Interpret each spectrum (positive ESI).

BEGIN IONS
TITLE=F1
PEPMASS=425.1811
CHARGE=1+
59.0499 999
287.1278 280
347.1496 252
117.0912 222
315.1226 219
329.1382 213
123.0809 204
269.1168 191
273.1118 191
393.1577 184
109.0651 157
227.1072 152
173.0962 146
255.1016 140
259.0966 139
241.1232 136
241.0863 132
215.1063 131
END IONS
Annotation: Likely formula C21H28O9 ([M+H]+, ion C21H29O9+). Estimated probability 0.83. RT = 7.1 min.
Peaks: 59.0499: C3H7O+ | 109.0651: C7H9O+ | 117.0912: C6H13O2+ | 123.0809: C8H11O+ | 173.0962: C12H13O+ | 227.1072: C15H15O2+ | 241.1232: C16H17O2+ | 259.0966: C15H15O4+ | 287.1278: C17H19O4+ | 347.1496: C19H23O6+ loss of C2H6O3

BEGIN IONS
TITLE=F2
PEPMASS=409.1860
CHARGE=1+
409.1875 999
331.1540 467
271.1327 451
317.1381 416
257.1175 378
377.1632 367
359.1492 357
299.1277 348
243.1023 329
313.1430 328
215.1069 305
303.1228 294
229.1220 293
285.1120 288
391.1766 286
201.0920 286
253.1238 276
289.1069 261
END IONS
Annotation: Likely formula C21H28O8 ([M+H]+, ion C21H29O8+). Estimated probability 0.95. RT = 7.4 min.
Peaks: 201.0920: C13H13O2+ | 215.1069: C14H15O2+ | 243.1023: C15H15O3+ | 257.1175: C16H17O3+ | 303.1228: C17H19O5+ | 359.1492: C20H23O6+ loss of CH6O2 | 391.1766: C21H27O7+ loss of H2O | 409.1875: C21H29O8+ (precursor)

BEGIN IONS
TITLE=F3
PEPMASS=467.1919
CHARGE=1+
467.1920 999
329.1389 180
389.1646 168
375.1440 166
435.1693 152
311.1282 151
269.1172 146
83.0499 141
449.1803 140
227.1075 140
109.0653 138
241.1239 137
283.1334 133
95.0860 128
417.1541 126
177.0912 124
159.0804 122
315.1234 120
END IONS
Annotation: Ion formula probably C23H31O10+. Estimated probability 0.58. RT = 7.1 min.
Peaks: 83.0499: C5H7O+ | 95.0860: C7H11+ | 109.0653: C7H9O+ | 159.0804: C11H11O+ | 177.0912: C11H13O2+ | 227.1075: C15H15O2+ | 241.1239: C16H17O2+ | 269.1172: C17H17O3+ | 283.1334: C18H19O3+ | 315.1234: C18H19O5+ | 329.1389: C19H21O5+ | 467.1920: C23H31O10+ (precursor)

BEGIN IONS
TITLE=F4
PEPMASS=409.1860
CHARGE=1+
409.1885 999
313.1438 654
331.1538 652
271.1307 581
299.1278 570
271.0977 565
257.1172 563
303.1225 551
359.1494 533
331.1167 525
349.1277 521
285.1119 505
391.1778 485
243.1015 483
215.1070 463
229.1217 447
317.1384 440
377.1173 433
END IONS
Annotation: Likely formula C21H28O8 ([M+H]+, ion C21H29O8+). RT = 6.9 min

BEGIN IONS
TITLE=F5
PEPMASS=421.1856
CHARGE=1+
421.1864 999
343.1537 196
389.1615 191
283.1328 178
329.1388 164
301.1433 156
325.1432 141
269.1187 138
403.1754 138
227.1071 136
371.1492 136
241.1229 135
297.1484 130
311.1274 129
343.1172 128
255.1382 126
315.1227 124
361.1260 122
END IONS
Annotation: Likely formula C22H28O8 ([M+H]+, ion C22H29O8+). Estimated probability 0.84. RT = 7.2 min.
Peaks: 227.1071: C15H15O2+ | 241.1229: C16H17O2+ | 255.1382: C17H19O2+ | 269.1187: C17H17O3+ | 283.1328: C18H19O3+ | 329.1388: C19H21O5+ loss of C3H8O3 | 371.1492: C21H23O6+ loss of CH6O2 | 389.1615: C21H25O7+ loss of CH4O | 403.1754: C22H27O7+ loss of H2O | 421.1864: C22H29O8+ (precursor)

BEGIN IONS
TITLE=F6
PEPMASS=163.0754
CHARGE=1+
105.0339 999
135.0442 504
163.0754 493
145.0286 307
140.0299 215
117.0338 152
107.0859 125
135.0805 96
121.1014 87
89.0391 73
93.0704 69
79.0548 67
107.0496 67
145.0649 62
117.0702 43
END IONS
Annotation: Likely formula C10H10O2 ([M+H]+, ion C10H11O2+). Estimated probability 0.85. RT = 7.3 min.
Peaks: 79.0548: C6H7+ loss of C4H4O2 | 89.0391: C7H5+ loss of C3H6O2 | 93.0704: C7H9+ loss of C3H2O2 | 105.0339: C7H5O+ loss of C3H6O | 107.0496: C7H7O+ loss of C3H4O | 107.0859: C8H11+ loss of C2O2 | 117.0338: C8H5O+ loss of C2H6O | 117.0702: C9H9+ loss of CH2O2 | 135.0442: C8H7O2+ loss of C2H4 | 135.0805: C9H11O+ loss of CO | 145.0649: C10H9O+ loss of H2O | 163.0754: C10H11O2+ (precursor)
Chance of each structure for C10H10O2 [M+H]+: 30% Allyl benzoate, C=CCOC(=O)c1ccccc1 | 5% cyclopropyl benzoate, O=C(OC1CC1)c1ccccc1 | 4% Benzoylacetone, CC(=O)CC(=O)c1ccccc1 | 61% other

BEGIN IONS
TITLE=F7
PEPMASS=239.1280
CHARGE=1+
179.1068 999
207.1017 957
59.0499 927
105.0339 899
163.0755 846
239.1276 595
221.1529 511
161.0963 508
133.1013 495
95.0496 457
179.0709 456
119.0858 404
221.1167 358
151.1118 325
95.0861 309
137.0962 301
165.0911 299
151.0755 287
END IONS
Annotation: Likely formula C13H18O4 ([M+H]+, ion C13H19O4+). Estimated probability 0.84. RT = 7.4 min.
Peaks: 59.0499: C3H7O+ | 95.0496: C6H7O+ | 95.0861: C7H11+ | 105.0339: C7H5O+ | 119.0858: C9H11+ | 133.1013: C10H13+ | 137.0962: C9H13O+ | 151.0755: C9H11O2+ loss of C4H8O2 | 151.1118: C10H15O+ loss of C3H4O3 | 161.0963: C11H13O+ loss of C2H6O3 | 163.0755: C10H11O2+ loss of C3H8O2 | 165.0911: C10H13O2+ loss of C3H6O2 | 179.0709: C10H11O3+ loss of C3H8O | 179.1068: C11H15O2+ loss of C2H4O2 | 207.1017: C12H15O3+ loss of CH4O | 239.1276: C13H19O4+ (precursor)

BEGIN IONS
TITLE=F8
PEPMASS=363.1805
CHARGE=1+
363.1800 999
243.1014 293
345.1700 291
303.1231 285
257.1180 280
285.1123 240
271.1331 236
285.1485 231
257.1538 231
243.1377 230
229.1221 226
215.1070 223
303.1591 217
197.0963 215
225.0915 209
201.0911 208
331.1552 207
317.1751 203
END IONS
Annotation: Likely formula C20H26O6 ([M+H]+, ion C20H27O6+). Estimated probability 0.82. RT = 7.0 min.
Peaks: 197.0963: C14H13O+ | 201.0911: C13H13O2+ | 215.1070: C14H15O2+ | 229.1221: C15H17O2+ | 243.1014: C15H15O3+ | 257.1180: C16H17O3+ | 257.1538: C17H21O2+ | 271.1331: C17H19O3+ loss of C3H8O3 | 285.1123: C17H17O4+ loss of C3H10O2 | 285.1485: C18H21O3+ loss of C2H6O3 | 303.1231: C17H19O5+ loss of C3H8O | 303.1591: C18H23O4+ loss of C2H4O2 | 317.1751: C19H25O4+ loss of CH2O2 | 331.1552: C19H23O5+ loss of CH4O | 345.1700: C20H25O5+ loss of H2O | 363.1800: C20H27O6+ (precursor)

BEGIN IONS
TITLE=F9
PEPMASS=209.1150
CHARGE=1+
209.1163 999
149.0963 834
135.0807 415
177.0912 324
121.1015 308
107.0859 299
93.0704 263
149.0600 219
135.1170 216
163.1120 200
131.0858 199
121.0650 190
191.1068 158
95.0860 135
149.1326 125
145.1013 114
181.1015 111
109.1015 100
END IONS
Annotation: Likely formula C10H18O3 ([M+Na]+, ion C10H18NaO3+). Estimated probability 0.73. RT = 7.1 min.
Peaks: 93.0704: C7H9+ | 95.0860: C7H11+ | 107.0859: C8H11+ | 109.1015: C8H13+ | 121.0650: C8H9O+ loss of C2H9NaO2 | 121.1015: C9H13+ loss of CH5NaO3 | 131.0858: C10H11+ loss of H7NaO3 | 135.0807: C9H11O+ loss of CH7NaO2 | 135.1170: C10H15+ loss of H3NaO3 | 149.0963: C10H13O+ loss of H5NaO2 | 209.1163: C10H18NaO3+ (precursor)

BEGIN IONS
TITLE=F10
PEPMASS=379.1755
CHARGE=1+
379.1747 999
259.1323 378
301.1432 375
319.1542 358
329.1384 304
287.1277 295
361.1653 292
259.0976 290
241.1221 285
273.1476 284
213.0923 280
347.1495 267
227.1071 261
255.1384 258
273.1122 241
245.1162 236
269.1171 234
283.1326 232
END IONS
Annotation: Likely formula C20H26O7 ([M+H]+, ion C20H27O7+). Estimated probability 0.95. RT = 7.1 min.
Peaks: 213.0923: C14H13O2+ | 227.1071: C15H15O2+ | 241.1221: C16H17O2+ | 255.1384: C17H19O2+ | 259.0976: C15H15O4+ | 269.1171: C17H17O3+ | 273.1122: C16H17O4+ | 319.1542: C18H23O5+ loss of C2H4O2 | 347.1495: C19H23O6+ loss of CH4O | 361.1653: C20H25O6+ loss of H2O | 379.1747: C20H27O7+ (precursor)

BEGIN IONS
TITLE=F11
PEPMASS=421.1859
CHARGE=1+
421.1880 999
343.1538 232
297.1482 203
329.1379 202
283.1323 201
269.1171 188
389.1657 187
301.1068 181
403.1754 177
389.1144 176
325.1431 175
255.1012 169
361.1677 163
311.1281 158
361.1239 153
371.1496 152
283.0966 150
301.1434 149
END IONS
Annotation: Likely formula C22H28O8 ([M+H]+, ion C22H29O8+). RT = 7.0 min

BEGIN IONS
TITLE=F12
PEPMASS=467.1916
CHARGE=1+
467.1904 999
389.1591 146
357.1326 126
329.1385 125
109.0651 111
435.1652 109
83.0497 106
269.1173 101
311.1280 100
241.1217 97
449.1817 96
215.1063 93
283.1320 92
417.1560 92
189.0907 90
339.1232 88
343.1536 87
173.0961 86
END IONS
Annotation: Ion formula probably C23H31O10+. Estimated probability 0.84. RT = 7.0 min.
Peaks: 83.0497: C5H7O+ | 109.0651: C7H9O+ | 173.0961: C12H13O+ | 189.0907: C12H13O2+ | 269.1173: C17H17O3+ | 329.1385: C19H21O5+ | 339.1232: C20H19O5+ | 417.1560: C22H25O8+ loss of CH6O2 | 435.1652: C22H27O9+ loss of CH4O | 449.1817: C23H29O9+ loss of H2O | 467.1904: C23H31O10+ (precursor)

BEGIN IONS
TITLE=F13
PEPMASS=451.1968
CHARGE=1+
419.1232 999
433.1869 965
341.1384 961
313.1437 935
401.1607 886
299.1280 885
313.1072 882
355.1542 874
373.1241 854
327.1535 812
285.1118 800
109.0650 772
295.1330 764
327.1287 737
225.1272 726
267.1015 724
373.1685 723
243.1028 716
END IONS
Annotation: Ion formula probably C23H31O9+. Estimated probability 0.58. RT = 7.0 min.
Peaks: 109.0650: C7H9O+ | 225.1272: C16H17O+ | 243.1028: C15H15O3+ | 299.1280: C18H19O4+ | 313.1437: C19H21O4+ | 355.1542: C21H23O5+ loss of C2H8O4 | 401.1607: C22H25O7+ loss of CH6O2 | 433.1869: C23H29O8+ loss of H2O

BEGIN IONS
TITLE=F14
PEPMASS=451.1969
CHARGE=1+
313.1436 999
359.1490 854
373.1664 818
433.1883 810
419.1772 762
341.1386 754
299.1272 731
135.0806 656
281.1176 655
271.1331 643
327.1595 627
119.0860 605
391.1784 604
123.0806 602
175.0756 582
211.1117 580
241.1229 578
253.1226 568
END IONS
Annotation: Ion formula probably C23H31O9+. Estimated probability 0.83. RT = 7.3 min.
Peaks: 119.0860: C9H11+ | 123.0806: C8H11O+ | 135.0806: C9H11O+ | 175.0756: C11H11O2+ | 211.1117: C15H15O+ | 241.1229: C16H17O2+ | 253.1226: C17H17O2+ | 271.1331: C17H19O3+ | 313.1436: C19H21O4+ | 327.1595: C20H23O4+ | 341.1386: C20H21O5+ | 373.1664: C21H25O6+ loss of C2H6O3 | 433.1883: C23H29O8+ loss of H2O

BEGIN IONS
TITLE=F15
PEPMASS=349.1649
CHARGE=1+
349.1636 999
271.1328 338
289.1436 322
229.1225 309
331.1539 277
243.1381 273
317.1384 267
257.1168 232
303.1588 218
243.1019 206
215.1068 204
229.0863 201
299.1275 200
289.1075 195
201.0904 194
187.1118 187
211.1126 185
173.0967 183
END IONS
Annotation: Likely formula C19H24O6 ([M+H]+, ion C19H25O6+). Estimated probability 0.70. RT = 7.5 min.
Peaks: 173.0967: C12H13O+ | 187.1118: C13H15O+ | 211.1126: C15H15O+ | 215.1068: C14H15O2+ | 229.0863: C14H13O3+ | 229.1225: C15H17O2+ | 243.1019: C15H15O3+ | 243.1381: C16H19O2+ | 289.1075: C16H17O5+ loss of C3H8O | 289.1436: C17H21O4+ loss of C2H4O2 | 349.1636: C19H25O6+ (precursor)

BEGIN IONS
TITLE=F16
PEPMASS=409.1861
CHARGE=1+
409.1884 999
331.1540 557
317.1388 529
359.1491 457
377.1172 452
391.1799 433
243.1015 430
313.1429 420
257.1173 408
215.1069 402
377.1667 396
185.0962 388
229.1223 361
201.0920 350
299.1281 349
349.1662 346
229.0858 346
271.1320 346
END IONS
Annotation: Likely formula C21H28O8 ([M+H]+, ion C21H29O8+). Estimated probability 0.95. RT = 7.2 min.
Peaks: 185.0962: C13H13O+ | 201.0920: C13H13O2+ | 215.1069: C14H15O2+ | 229.0858: C14H13O3+ | 229.1223: C15H17O2+ | 243.1015: C15H15O3+ | 257.1173: C16H17O3+ | 299.1281: C18H19O4+ | 317.1388: C18H21O5+ loss of C3H8O3 | 349.1662: C19H25O6+ loss of C2H4O2 | 359.1491: C20H23O6+ loss of CH6O2 | 409.1884: C21H29O8+ (precursor)

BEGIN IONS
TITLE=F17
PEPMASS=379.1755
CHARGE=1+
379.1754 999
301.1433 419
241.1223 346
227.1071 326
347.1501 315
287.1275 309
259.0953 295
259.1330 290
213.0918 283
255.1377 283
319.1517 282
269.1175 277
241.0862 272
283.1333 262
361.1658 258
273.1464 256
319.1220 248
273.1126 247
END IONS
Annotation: Likely formula C20H26O7 ([M+H]+, ion C20H27O7+). Estimated probability 0.95. RT = 7.0 min.
Peaks: 213.0918: C14H13O2+ | 227.1071: C15H15O2+ | 241.1223: C16H17O2+ | 259.1330: C16H19O3+ | 269.1175: C17H17O3+ | 273.1126: C16H17O4+ | 283.1333: C18H19O3+ loss of C2H8O4 | 347.1501: C19H23O6+ loss of CH4O | 361.1658: C20H25O6+ loss of H2O | 379.1754: C20H27O7+ (precursor)

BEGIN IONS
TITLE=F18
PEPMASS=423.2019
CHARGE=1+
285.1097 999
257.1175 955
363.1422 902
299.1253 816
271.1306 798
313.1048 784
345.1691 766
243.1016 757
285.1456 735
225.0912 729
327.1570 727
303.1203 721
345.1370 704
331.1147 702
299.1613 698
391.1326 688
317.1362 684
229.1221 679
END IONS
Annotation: Composition C22H31O8+; not identified further. This scan alone may not settle the call. RT = 7.4 min

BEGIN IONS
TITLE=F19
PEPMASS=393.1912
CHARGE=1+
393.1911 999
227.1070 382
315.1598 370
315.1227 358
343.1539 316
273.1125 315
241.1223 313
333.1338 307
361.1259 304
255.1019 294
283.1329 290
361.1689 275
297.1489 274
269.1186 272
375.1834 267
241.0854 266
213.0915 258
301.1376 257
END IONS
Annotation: Likely formula C21H28O7 ([M+H]+, ion C21H29O7+). Estimated probability 0.84. RT = 7.4 min.
Peaks: 213.0915: C14H13O2+ | 227.1070: C15H15O2+ | 241.1223: C16H17O2+ | 273.1125: C16H17O4+ | 283.1329: C18H19O3+ | 297.1489: C19H21O3+ loss of C2H8O4 | 315.1598: C19H23O4+ loss of C2H6O3 | 333.1338: C18H21O6+ loss of C3H8O | 393.1911: C21H29O7+ (precursor)

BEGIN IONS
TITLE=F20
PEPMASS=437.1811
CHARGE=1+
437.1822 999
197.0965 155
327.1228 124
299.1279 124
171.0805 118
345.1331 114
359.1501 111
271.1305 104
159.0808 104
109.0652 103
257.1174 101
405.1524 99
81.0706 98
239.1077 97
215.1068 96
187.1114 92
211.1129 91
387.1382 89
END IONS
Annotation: Ion formula probably C22H29O9+. Estimated probability 0.83. RT = 7.5 min.
Peaks: 81.0706: C6H9+ | 109.0652: C7H9O+ | 159.0808: C11H11O+ | 171.0805: C12H11O+ | 187.1114: C13H15O+ | 197.0965: C14H13O+ | 211.1129: C15H15O+ | 215.1068: C14H15O2+ | 239.1077: C16H15O2+ | 257.1174: C16H17O3+ | 299.1279: C18H19O4+ | 327.1228: C19H19O5+ | 359.1501: C20H23O6+ loss of C2H6O3 | 437.1822: C22H29O9+ (precursor)

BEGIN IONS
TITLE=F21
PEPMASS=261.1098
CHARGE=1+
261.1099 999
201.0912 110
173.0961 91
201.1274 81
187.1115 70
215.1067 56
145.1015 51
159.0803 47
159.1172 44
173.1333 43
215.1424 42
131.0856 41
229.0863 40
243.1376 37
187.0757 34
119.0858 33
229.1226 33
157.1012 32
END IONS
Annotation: Ion formula probably C13H18NaO4+. Estimated probability 0.60. RT = 7.5 min.
Peaks: 119.0858: C9H11+ | 131.0856: C10H11+ | 145.1015: C11H13+ | 157.1012: C12H13+ | 159.0803: C11H11O+ | 159.1172: C12H15+ | 173.0961: C12H13O+ loss of CH5NaO3 | 187.0757: C12H11O2+ loss of CH7NaO2 | 187.1115: C13H15O+ loss of H3NaO3 | 201.0912: C13H13O2+ loss of H5NaO2 | 261.1099: C13H18NaO4+ (precursor)

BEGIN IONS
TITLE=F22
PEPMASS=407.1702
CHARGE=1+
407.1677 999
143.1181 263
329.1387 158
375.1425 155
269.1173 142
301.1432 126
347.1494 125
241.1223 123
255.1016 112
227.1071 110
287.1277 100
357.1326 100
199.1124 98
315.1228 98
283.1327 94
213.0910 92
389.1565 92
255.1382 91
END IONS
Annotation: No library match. Formula: undetermined. Neutral losses: C2H4O2 to 347.1494, C6H12O6 to 227.1071. Low-mass fragments fit 143.1181 C7H15N2O+. RT = 7.2 min

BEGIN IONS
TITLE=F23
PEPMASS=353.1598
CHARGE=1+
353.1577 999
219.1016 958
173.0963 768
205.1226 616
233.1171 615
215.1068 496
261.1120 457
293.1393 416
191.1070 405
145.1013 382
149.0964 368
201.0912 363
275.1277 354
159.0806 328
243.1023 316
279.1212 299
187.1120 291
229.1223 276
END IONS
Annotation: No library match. Formula: undetermined. Neutral losses: C2H4O2 to 293.1393, C6H10O5 to 191.1070, C6H12O6 to 173.0963. Low-mass fragments fit 173.0963 C12H13O+, 159.0806 C11H11O+, 149.0964 C10H13O+, 145.1013 C11H13+. RT = 7.3 min

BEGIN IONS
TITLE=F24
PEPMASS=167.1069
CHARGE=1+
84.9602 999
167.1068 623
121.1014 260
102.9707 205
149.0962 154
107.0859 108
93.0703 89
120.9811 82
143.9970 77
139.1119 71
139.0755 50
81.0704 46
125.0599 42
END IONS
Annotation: Composition C10H15O2+; not identified further. Some main peaks are unassigned, so the spectrum may be mixed. RT = 7.6 min

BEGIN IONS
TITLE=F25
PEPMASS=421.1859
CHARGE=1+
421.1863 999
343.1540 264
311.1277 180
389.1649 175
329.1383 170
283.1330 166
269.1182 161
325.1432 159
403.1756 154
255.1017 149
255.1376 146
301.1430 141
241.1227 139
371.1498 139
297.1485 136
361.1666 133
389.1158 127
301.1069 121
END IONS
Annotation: Likely formula C22H28O8 ([M+H]+, ion C22H29O8+). Estimated probability 0.85. RT = 7.1 min.
Peaks: 241.1227: C16H17O2+ | 255.1017: C16H15O3+ | 269.1182: C17H17O3+ | 283.1330: C18H19O3+ | 361.1666: C20H25O6+ loss of C2H4O2 | 371.1498: C21H23O6+ loss of CH6O2 | 403.1756: C22H27O7+ loss of H2O | 421.1863: C22H29O8+ (precursor)

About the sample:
Source given for the study: dissolved organic matter
MS platform: Q Exactive Plus
Preparation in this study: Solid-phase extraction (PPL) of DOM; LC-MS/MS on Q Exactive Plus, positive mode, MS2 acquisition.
Run details: material: dissolved organic matter, PPL extract
Dataset: NIOZ data for DOM interlaboratory study
